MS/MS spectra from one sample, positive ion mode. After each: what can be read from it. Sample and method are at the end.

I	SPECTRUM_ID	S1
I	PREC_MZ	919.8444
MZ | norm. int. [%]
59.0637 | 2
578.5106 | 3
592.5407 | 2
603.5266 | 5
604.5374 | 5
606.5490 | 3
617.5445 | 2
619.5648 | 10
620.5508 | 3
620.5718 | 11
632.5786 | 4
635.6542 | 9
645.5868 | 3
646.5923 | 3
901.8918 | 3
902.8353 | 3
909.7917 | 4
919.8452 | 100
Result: Ion formula probably C57H111N2O6+. Another ion of the same compound would help confirm this. (p = 0.62). Elutes at 648 s.
Assigned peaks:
  606.5490: C38H72NO4+
  617.5445: C35H73N2O6+
  620.5508: C38H72N2O4+•
  646.5923: C42H78O4+•
  919.8452: C57H111N2O6+ precursor

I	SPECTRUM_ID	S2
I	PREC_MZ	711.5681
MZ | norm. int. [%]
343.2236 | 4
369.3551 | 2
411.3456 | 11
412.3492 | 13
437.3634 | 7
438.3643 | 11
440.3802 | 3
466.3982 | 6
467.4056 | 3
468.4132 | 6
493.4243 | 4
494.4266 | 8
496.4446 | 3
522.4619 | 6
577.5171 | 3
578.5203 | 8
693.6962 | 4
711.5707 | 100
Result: Composition C47H76NaO3+; not identified further. Another ion of the same compound would help confirm this. Elutes at 551 s.

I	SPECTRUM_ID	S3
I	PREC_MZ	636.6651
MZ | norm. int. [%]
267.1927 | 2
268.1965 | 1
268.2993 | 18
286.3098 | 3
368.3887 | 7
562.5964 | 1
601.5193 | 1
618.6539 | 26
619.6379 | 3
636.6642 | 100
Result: [M+H]+ of C42H85NO2; a weak lead is N-[(2S,3R)-3-hydroxyoctadecan-2-yl]tetracosanamide, CCCCCCCCCCCCCCCCCCCCCCCC(=O)NC(C)C(O)CCCCCCCCCCCCCCC or something close to it. (p = 0.53). Elutes at 559 s.
Chance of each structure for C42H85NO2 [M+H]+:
  N-[(2S,3R)-3-hydroxyoctadecan-2-yl]tetracosanamide, CCCCCCCCCCCCCCCCCCCCCCCC(=O)NC(C)C(O)CCCCCCCCCCCCCCC (0.53)
  N-(1-hydroxyoctadecan-2-yl)tetracosanamide, CCCCCCCCCCCCCCCCCCCCCCCC(=O)NC(CO)CCCCCCCCCCCCCCCC (0.05)
  not listed (0.42)
Assigned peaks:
  268.2993: C18H38N+
  286.3098: C18H40NO+
  368.3887: C24H50NO+
  618.6539: C42H84NO+ (loss of H2O)
  619.6379: C42H83O2+ (loss of NH3)
  636.6642: C42H86NO2+ precursor

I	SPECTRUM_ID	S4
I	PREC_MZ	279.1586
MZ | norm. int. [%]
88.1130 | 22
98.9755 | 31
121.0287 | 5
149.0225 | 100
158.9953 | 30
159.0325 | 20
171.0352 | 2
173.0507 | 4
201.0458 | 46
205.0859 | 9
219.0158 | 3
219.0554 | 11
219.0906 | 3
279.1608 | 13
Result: Reads as calcium adduct ion (CaC10H27N2O4+). (p = 0.73). Elutes at 657 s.

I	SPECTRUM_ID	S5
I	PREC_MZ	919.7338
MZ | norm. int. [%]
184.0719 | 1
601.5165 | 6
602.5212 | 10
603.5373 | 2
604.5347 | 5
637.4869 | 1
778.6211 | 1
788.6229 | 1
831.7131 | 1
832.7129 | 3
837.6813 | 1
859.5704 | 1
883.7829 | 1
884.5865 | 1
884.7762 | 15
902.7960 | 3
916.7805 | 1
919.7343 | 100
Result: Composition C57H100NaO7+; not identified further. Another ion of the same compound would help confirm this. Elutes at 562 s.

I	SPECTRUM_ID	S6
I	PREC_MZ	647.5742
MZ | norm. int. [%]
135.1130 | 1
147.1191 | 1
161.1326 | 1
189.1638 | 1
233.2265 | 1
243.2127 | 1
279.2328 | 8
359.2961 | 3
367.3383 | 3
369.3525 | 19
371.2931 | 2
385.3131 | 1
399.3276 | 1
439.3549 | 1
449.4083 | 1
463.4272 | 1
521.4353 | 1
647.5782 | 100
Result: Tentatively the lipid CE 18:3 (C45H74O2, [M+H]+). (p = 0.51). Elutes at 553 s.
Assigned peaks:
  161.1326: C12H17+
  279.2328: C18H31O2+
  359.2961: C24H39O2+
  367.3383: C27H43+
  369.3525: C27H45+
  371.2931: C25H39O2+
  439.3549: C30H47O2+
  647.5782: C45H75O2+ precursor

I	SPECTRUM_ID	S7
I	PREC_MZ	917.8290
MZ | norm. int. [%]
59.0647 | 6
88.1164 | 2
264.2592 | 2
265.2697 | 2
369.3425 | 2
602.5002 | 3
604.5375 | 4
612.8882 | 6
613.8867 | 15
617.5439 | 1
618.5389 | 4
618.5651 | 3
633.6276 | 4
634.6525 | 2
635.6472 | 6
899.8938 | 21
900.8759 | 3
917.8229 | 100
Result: Ion formula probably C57H109N2O6+. Another ion of the same compound would help confirm this. Elutes at 636 s.

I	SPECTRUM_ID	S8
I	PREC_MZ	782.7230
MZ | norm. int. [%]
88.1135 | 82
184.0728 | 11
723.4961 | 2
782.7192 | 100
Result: Composition C48H96NO6+; not identified further. Elutes at 564 s.

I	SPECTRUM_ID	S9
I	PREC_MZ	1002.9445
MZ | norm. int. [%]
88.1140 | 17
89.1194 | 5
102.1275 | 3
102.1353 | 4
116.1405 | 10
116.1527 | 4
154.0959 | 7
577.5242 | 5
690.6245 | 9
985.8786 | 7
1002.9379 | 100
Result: Ion formula probably C64H124NO6+. Elutes at 652 s.

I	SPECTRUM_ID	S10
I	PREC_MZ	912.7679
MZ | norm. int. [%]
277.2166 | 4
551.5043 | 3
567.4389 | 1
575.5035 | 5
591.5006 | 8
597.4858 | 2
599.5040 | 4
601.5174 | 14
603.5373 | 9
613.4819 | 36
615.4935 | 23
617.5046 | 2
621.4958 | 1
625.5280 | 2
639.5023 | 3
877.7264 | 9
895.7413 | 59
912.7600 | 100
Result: Ion formula probably C57H102NO7+. Elutes at 555 s.
Assigned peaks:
  277.2166: C18H29O2+
  551.5043: C35H67O4+
  575.5035: C37H67O4+
  591.5006: C37H67O5+
  599.5040: C39H67O4+
  601.5174: C39H69O4+
  603.5373: C39H71O4+
  613.4819: C39H65O5+
  639.5023: C41H67O5+
  877.7264: C57H97O6+ (loss of H2O + NH3)
  895.7413: C57H99O7+ (loss of NH3)
  912.7600: C57H102NO7+ precursor

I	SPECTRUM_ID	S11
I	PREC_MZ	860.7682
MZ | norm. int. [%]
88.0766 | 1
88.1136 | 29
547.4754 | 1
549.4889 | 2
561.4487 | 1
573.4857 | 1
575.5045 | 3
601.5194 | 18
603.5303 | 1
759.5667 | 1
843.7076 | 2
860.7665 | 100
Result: Composition C54H102NO6+; not identified further. Elutes at 574 s.

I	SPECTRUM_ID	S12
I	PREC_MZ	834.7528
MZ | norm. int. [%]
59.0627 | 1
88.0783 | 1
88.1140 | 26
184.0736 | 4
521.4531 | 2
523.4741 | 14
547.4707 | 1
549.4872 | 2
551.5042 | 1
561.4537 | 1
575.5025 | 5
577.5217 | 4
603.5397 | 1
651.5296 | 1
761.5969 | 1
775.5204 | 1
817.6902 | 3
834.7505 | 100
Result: Composition C52H100NO6+; not identified further. Elutes at 574 s.

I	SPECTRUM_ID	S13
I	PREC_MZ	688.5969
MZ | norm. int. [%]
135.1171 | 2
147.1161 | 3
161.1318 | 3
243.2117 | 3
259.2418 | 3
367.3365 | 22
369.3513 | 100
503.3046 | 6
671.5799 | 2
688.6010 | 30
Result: Ranked ion formulas (unconfirmed): C42H78N3O4+ (score 0.13, explains 84%). Elutes at 622 s.

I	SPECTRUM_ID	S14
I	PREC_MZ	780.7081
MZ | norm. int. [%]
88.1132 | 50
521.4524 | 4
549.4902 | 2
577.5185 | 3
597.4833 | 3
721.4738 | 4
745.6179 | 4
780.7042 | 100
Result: Composition C48H94NO6+; not identified further. This scan alone may not settle the call. Elutes at 547 s.

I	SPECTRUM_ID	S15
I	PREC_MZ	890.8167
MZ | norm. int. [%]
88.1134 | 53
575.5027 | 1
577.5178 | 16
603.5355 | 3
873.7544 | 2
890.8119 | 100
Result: Composition C56H108NO6+; not identified further. This scan alone may not settle the call. Elutes at 605 s.

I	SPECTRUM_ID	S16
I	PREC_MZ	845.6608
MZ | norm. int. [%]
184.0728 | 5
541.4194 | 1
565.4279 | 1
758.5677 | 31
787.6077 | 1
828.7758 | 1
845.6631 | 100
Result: Composition C53H90NaO6+; not identified further. Another ion of the same compound would help confirm this. Elutes at 577 s.

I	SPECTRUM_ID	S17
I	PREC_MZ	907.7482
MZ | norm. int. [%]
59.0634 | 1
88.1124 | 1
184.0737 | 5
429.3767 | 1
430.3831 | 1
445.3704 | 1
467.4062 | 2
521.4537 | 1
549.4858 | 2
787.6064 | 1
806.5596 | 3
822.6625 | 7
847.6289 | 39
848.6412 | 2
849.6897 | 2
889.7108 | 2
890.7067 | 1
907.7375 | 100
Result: Ion formula probably C57H99N2O6+. Another ion of the same compound would help confirm this. Elutes at 585 s.

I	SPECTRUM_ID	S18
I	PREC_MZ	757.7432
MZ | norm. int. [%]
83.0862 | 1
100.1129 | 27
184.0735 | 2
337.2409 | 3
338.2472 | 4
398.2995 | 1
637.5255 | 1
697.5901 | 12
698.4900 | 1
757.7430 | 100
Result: Low-mass fragments fit 100.1129 C6H14N+, 83.0862 C6H11+. Elutes at 554 s.

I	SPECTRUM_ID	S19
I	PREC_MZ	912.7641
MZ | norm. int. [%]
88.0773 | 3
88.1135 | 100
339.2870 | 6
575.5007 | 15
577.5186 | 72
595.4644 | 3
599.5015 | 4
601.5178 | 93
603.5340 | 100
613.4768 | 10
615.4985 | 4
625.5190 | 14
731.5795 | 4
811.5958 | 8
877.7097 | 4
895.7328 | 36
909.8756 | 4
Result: Composition C57H102NO7+; not identified further. (p = 0.99). Elutes at 588 s.
Assigned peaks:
  575.5007: C37H67O4+
  577.5186: C37H69O4+
  601.5178: C39H69O4+
  603.5340: C39H71O4+
  615.4985: C39H67O5+
  625.5190: C41H69O4+

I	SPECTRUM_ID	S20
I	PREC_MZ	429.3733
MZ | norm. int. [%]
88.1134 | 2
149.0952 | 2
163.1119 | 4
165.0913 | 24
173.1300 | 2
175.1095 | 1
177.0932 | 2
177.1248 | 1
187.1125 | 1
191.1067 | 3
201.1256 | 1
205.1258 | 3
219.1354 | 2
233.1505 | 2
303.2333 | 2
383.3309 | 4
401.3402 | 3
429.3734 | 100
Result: Composition C29H49O2+; not identified further. This scan alone may not settle the call. (p = 0.97). Elutes at 645 s.
Assigned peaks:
  149.0952: C10H13O+
  163.1119: C11H15O+
  165.0913: C10H13O2+
  187.1125: C13H15O+
  191.1067: C12H15O2+
  303.2333: C20H31O2+
  383.3309: C27H43O+ (loss of C2H6O)
  401.3402: C27H45O2+ (loss of C2H4)
  429.3734: C29H49O2+ precursor

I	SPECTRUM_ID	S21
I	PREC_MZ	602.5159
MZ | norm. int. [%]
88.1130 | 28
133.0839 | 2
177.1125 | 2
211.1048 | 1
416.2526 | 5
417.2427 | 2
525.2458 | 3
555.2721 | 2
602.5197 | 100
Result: Low-mass fragments fit 88.1130 C5H14N+. Ranked ion formulas (unconfirmed): C38H68NO4+ (score 0.34, explains 42%). Elutes at 561 s.

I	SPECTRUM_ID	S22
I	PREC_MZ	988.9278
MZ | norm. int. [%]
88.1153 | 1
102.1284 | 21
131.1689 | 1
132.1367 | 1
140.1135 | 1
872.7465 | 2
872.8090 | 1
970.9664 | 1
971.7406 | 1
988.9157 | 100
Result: Ion formula probably C63H122NO6+. (p = 0.72). Elutes at 649 s.

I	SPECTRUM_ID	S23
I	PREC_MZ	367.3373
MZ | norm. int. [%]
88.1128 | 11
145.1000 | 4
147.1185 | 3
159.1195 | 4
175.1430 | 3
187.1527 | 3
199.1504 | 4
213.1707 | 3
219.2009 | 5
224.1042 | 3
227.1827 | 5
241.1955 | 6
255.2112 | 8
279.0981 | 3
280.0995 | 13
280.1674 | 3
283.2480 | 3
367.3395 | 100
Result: Low-mass fragments fit 88.1128 C5H14N+. Elutes at 644 s.

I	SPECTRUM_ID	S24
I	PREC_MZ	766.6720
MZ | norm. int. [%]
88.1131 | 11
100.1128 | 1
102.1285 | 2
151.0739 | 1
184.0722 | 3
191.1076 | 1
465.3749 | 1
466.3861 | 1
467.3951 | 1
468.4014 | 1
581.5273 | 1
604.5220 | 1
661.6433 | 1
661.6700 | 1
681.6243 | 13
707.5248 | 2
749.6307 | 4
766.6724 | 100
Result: Low-mass fragments fit 102.1285 C6H16N+, 100.1128 C6H14N+. Elutes at 554 s.

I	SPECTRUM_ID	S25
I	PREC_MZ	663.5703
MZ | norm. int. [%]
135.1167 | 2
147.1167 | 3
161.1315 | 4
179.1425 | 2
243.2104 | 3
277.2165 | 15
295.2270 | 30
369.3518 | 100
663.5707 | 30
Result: C45H75O3+; most likely C45H74O3 as [M+H]+. No structure assigned. Likely class: Steroids and steroid derivatives. (p = 1.00). Elutes at 563 s.
Chance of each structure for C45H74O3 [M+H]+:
  CCCCCc1oc(CCCCCCC(=O)OC2CCC3(C)C(=CCC4C3CCC3(C)C(C(C)CCCC(C)C)CCC43)C2)c(C)c1C (0.14)
  not listed (0.86)
Assigned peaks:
  277.2165: C18H29O2+
  295.2270: C18H31O3+
  369.3518: C27H45+
  663.5707: C45H75O3+ precursor

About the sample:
Organism or sample type: Homo sapiens
Study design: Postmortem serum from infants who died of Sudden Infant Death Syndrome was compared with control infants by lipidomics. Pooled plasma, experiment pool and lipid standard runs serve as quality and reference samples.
Method: positive mode
Clinical group: Sudden Infant Death Syndrome
Material: postmortem serum
Data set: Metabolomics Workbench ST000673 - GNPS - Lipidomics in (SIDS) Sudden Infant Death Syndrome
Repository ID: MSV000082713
